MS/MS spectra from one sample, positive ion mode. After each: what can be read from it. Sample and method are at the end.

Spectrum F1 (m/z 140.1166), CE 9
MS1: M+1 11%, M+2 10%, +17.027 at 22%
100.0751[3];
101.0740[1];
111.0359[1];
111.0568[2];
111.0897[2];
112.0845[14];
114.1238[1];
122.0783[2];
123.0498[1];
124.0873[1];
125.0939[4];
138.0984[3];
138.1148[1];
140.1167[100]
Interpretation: Mass differences fit C2H4 to 112.0845. Formula: undetermined. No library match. Retention time: 22.4 min.

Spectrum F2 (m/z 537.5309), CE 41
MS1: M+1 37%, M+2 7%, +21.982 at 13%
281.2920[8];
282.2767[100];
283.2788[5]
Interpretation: Tentatively N-[2-(hexadecanoylamino)ethyl]hexadecanamide, CCCCCCCCCCCCCCCC(=O)NCCNC(=O)CCCCCCCCCCCCCCC or a related isomer (C34H68N2O2, [M+H]+). Class: Fatty Acyls. (p = 0.66). Retention time: 22.6 min.
Annotated peaks: 281.2920 C18H37N2+; 282.2767 C18H36NO+
Structure candidates for C34H68N2O2 [M+H]+, most likely first: 0.66 N-[2-(hexadecanoylamino)ethyl]hexadecanamide, CCCCCCCCCCCCCCCC(=O)NCCNC(=O)CCCCCCCCCCCCCCC; 0.34 not listed

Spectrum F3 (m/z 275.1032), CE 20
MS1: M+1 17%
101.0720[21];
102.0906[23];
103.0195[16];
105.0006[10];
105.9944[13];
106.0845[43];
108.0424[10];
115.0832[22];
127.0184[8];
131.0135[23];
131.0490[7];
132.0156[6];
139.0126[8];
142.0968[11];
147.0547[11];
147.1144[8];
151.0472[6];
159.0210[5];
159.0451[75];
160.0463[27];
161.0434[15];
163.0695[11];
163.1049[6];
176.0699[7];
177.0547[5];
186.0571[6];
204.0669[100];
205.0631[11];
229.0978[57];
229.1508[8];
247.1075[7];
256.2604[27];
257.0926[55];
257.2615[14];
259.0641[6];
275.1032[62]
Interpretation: Mass differences fit H2O to 257.0926, CH2O2 to 229.0978. Small ions: 139.0126 C5H3N2O3+, 102.0906 C5H12NO+. Formula: undetermined. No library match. Retention time: 22.5 min.

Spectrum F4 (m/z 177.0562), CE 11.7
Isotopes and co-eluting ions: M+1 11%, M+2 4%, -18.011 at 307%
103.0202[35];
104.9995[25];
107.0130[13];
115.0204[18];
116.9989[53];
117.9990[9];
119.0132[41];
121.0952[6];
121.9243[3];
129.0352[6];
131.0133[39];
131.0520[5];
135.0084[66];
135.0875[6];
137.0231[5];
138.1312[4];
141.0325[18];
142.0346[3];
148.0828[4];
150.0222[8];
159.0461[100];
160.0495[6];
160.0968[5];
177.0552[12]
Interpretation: Likely aluminium adduct ion: AlC5H12NO4+. (p = 0.73). Retention time: 22.5 min.

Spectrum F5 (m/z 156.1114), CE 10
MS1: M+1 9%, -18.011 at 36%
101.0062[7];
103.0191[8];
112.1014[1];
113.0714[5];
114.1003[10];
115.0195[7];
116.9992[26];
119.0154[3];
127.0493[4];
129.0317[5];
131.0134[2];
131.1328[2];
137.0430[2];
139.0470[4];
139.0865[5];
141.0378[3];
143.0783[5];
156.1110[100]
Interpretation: Mass differences fit C2H2O to 114.1003. Formula: undetermined. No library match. Retention time: 22.4 min.

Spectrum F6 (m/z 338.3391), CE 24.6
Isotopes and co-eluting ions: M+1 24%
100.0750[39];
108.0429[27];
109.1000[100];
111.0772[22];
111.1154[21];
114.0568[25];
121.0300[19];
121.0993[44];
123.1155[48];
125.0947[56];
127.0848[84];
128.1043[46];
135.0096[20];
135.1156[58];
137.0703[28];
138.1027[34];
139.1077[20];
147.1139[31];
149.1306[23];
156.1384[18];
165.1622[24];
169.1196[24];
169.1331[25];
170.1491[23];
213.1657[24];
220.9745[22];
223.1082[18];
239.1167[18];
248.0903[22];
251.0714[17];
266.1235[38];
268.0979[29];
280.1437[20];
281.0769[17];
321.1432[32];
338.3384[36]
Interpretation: Ion formula probably C22H44NO+. Some main peaks are unassigned, so the spectrum may be mixed. Retention time: 22.8 min.

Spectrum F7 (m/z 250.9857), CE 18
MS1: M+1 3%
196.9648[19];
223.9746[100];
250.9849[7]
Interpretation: Reads as inorganic or metal-containing ion. A better scan would help confirm this. (p = 0.78). Retention time: 22.5 min.

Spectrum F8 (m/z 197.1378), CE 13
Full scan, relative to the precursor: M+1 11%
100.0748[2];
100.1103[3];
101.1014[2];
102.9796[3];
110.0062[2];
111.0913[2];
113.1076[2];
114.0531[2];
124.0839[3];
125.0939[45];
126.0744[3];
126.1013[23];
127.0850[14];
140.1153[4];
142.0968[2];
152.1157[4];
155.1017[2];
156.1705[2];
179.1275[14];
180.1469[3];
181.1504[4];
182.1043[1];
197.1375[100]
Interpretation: Mass differences fit H2O to 179.1275. Tentative formulas, best first: C9H17N4O+ (score 0.92, explains 49%). If right, neutral C9H16N4O, [M+H]+. Under C9H17N4O+: peaks explained: 179.1275 C9H15N4+, 127.0850 C6H11N2O+, 126.1013 C6H12N3+, 111.0913 C6H11N2+, 100.1103 C6H14N+, 100.0748 C5H10NO+. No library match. Retention time: 22.8 min.

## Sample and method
Organism: Homo sapiens
Instrument: Agilent 6550 QTOF
Material: follicular fluid
Method: HILIC positive mode
Run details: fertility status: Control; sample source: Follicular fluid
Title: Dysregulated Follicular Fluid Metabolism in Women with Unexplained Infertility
